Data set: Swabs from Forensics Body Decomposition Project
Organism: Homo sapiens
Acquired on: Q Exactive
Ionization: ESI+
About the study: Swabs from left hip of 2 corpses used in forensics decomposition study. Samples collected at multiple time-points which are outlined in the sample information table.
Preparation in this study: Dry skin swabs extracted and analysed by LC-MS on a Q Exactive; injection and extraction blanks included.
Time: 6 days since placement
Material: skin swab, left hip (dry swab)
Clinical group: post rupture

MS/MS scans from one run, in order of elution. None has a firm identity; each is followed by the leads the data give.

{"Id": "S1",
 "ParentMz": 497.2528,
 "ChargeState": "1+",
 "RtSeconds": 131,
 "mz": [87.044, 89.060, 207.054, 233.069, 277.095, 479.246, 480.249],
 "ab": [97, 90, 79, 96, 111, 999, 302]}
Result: Neutral losses: H2O to 479.246. By mass alone: 89.060 C4H9O2+, 87.044 C4H7O2+. Formula candidates: C30H33N4O3+ 0.11.

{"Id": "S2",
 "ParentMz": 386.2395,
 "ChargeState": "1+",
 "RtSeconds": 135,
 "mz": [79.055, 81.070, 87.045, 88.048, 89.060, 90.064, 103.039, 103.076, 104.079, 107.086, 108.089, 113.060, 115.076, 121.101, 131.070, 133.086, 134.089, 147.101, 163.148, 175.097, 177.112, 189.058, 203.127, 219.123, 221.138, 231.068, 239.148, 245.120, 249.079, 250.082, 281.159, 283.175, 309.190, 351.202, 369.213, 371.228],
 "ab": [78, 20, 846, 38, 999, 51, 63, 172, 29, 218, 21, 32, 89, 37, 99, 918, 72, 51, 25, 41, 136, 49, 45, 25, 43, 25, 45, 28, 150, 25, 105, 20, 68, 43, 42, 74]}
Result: C16H36NO9+; most likely C16H32O9 as [M+NH4]+. No structure assigned. A better scan would help confirm this.
Assigned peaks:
79.055: C6H7+
87.045: C4H7O2+
89.060: C4H9O2+
103.039: C4H7O3+
103.076: C5H11O2+
107.086: C8H11+
115.076: C6H11O2+
131.070: C6H11O3+
147.101: C7H15O3+
175.097: C8H15O4+
203.127: C10H19O4+
221.138: C10H21O5+
239.148: C10H23O6+
281.159: C12H25O7+
309.190: C14H29O7+ loss of C2H7NO2
351.202: C16H31O8+ loss of H2O + NH3
369.213: C16H33O9+ loss of NH3

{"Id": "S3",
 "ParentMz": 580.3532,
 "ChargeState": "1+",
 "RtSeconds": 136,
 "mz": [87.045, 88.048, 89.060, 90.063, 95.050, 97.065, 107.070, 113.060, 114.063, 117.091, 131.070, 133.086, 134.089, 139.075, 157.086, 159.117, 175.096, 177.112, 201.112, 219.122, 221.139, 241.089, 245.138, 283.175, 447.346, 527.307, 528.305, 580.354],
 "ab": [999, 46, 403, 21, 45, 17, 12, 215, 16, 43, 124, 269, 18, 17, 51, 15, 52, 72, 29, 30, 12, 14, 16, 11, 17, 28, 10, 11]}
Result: Tentative composition C24H54NO14+. Likely class: Organooxygen compounds.
Assigned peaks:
87.045: C4H7O2+
89.060: C4H9O2+
95.050: C6H7O+
113.060: C6H9O2+
117.091: C6H13O2+
131.070: C6H11O3+
157.086: C8H13O3+
175.096: C8H15O4+
580.354: precursor
Chance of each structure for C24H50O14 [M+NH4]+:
OCCOCCOCCOCCOCCOCCOCCOCCOCCOCCOCCOCCOO: 0.20
OCCOCCOCCOCCOCCOCCOOCCOCCOCCOCCOCCOCCO: 0.04
other: 0.76

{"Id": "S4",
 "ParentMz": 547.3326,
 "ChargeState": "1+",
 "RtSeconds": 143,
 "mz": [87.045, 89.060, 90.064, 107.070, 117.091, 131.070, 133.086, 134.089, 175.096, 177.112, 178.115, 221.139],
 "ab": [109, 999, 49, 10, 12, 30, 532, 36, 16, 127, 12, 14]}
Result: Likely dodecaethylene glycol, OCCOCCOCCOCCOCCOCCOCCOCCOCCOCCOCCOCCO (C24H50O13, [M+H]+). Likely class: Organooxygen compounds.
Assigned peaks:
87.045: C4H7O2+
89.060: C4H9O2+
Chance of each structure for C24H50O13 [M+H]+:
dodecaethylene glycol, OCCOCCOCCOCCOCCOCCOCCOCCOCCOCCOCCOCCO: 0.84
other: 0.16

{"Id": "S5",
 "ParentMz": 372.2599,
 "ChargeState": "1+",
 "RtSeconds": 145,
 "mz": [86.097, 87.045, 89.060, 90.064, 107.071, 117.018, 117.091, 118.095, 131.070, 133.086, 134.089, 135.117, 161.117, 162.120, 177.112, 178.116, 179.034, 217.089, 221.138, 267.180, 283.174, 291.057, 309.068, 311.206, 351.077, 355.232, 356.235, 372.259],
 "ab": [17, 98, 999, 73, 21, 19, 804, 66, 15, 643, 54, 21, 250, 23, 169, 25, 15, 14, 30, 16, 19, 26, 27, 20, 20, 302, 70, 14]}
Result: Likely CCOCCOCCOCCOCCOCCOCCOCCO (C16H34O8, [M+NH4]+). Likely class: Organooxygen compounds.
Assigned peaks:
87.045: C4H7O2+
89.060: C4H9O2+
117.091: C6H13O2+
161.117: C8H17O3+
355.232: C16H35O8+ loss of NH3
372.259: precursor
Chance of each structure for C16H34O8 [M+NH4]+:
CCOCCOCCOCCOCCOCCOCCOCCO: 0.71
other: 0.29

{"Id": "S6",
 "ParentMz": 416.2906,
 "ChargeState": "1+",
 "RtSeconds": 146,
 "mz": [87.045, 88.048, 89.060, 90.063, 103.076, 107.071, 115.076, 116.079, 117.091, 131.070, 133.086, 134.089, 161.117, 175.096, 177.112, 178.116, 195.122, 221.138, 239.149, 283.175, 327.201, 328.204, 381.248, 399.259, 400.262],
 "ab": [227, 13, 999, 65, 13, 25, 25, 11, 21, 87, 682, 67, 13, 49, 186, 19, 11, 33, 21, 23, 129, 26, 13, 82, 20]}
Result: C18H42NO9+; most likely C18H38O9 as [M+NH4]+. No structure assigned.
Assigned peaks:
87.045: C4H7O2+
89.060: C4H9O2+
131.070: C6H11O3+
175.096: C8H15O4+
327.201: C14H31O8+ loss of C4H11NO
399.259: C18H39O9+ loss of NH3
Chance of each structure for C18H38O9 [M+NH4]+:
3,6,9,12,15,18,21,24-octaoxahexacosan-1-ol, CCOCCOCCOCCOCCOCCOCCOCCOCCO: 0.41
other: 0.59

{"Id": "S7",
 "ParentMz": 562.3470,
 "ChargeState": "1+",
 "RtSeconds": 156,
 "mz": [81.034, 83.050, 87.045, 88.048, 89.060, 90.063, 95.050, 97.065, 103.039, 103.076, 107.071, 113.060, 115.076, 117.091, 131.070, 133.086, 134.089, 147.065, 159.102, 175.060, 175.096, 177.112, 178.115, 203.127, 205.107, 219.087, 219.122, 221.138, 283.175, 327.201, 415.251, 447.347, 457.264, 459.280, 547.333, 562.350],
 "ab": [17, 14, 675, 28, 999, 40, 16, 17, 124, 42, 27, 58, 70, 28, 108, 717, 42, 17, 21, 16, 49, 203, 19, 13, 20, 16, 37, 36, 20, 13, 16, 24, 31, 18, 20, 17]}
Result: C24H52NO13+; most likely C24H48O13 as [M+NH4]+. No structure assigned. A better scan would help confirm this.
Assigned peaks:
87.045: C4H7O2+
89.060: C4H9O2+
103.039: C4H7O3+
103.076: C5H11O2+
113.060: C6H9O2+
115.076: C6H11O2+
131.070: C6H11O3+
175.096: C8H15O4+
562.350: precursor
Chance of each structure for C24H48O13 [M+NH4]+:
COC(=O)CCOCCOCCOCCOCCOCCOCCOCCOCCOCCOCCO: 0.33
O=C(O)CCCOCCOCCOCCOCCOCCOCCOCCOCCOCCOCCO (in silico): 0.03
other: 0.64

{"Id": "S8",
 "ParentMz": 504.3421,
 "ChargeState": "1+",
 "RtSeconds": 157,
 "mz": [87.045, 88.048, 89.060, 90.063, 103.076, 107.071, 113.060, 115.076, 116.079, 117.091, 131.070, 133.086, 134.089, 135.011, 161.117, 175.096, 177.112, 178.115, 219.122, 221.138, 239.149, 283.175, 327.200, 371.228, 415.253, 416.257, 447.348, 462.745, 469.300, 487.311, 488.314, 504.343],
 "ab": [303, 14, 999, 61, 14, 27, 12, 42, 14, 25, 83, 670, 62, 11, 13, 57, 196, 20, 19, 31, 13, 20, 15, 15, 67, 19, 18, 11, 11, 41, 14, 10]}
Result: Tentatively CCOCCOCCOCCOCCOCCOCCOCCOCCOCCOCCO (C22H46O11, [M+NH4]+). Likely class: Organooxygen compounds.
Assigned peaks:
87.045: C4H7O2+
89.060: C4H9O2+
115.076: C6H11O2+
131.070: C6H11O3+
175.096: C8H15O4+
415.253: C18H39O10+ loss of C4H11NO
487.311: C22H47O11+ loss of NH3
504.343: precursor
Chance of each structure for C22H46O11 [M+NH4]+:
CCOCCOCCOCCOCCOCCOCCOCCOCCOCCOCCO: 0.62
OCCOCCOCCOCCOCCCCOCCOCCOCCOCCOCCO: 0.03
other: 0.35
